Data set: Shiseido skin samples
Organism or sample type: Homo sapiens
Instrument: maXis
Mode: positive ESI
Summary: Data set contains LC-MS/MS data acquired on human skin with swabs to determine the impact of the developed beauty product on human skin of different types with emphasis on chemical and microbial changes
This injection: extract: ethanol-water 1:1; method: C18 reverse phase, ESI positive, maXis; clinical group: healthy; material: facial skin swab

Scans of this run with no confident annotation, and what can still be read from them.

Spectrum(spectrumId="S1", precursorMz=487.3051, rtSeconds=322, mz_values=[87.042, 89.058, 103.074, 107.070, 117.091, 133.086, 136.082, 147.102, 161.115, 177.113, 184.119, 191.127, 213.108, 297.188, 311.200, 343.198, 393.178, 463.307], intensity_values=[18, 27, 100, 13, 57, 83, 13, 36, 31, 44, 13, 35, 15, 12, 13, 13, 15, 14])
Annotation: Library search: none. No formula scored well. Low-mass fragments fit 107.070 C4H11O3+, 89.058 C4H9O2+.

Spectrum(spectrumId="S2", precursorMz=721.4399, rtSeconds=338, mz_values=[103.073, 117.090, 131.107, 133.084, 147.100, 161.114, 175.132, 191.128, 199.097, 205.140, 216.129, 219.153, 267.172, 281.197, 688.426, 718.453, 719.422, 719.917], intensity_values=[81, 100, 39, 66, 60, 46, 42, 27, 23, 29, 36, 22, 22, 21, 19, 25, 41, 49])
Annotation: C34H70N2NaO8S2+; most likely C17H35NO4S as [2M+Na]+. No structure assigned. Another ion of the same compound would help confirm this. Confidence 0.71.

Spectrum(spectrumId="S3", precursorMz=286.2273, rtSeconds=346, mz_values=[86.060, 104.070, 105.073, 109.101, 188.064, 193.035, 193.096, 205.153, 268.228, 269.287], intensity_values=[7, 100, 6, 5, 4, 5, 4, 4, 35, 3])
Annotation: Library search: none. No formula scored well. Low-mass fragments fit 86.060 C4H8NO+.

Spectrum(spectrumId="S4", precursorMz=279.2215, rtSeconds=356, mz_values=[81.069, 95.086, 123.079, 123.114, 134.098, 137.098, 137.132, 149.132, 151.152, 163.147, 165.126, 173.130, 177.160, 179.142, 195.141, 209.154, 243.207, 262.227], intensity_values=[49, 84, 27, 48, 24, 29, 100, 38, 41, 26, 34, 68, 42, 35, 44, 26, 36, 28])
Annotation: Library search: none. No formula scored well.

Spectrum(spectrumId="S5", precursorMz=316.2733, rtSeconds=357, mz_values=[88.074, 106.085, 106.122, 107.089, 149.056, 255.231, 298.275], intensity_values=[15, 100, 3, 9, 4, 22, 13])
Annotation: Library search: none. No formula scored well. Low-mass fragments fit 106.085 C4H12NO2+, 88.074 C4H10NO+.

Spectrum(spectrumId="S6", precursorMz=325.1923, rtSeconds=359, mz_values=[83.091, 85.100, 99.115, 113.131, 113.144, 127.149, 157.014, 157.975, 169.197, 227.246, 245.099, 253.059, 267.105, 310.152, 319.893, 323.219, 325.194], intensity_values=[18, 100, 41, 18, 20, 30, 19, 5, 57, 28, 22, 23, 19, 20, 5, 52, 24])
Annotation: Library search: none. No formula scored well. Low-mass fragments fit 169.197 C12H25+, 127.149 C9H19+, 85.100 C6H13+.

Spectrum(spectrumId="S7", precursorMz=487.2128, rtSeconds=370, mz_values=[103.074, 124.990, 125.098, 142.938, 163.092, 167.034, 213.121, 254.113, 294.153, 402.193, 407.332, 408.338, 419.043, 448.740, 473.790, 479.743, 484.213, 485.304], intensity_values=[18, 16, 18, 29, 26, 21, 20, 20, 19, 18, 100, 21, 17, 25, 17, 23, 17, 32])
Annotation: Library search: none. No formula scored well. Low-mass fragments fit 125.098 C8H13O+.

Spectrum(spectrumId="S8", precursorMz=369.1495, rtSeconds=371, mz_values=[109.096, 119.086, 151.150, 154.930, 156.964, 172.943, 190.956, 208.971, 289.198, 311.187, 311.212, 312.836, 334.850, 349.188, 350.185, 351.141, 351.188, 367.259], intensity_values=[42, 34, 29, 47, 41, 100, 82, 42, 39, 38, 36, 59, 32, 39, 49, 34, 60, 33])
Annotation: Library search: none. No formula scored well. Precursor loses H2O to 351.141. Low-mass fragments fit 151.150 C11H19+.
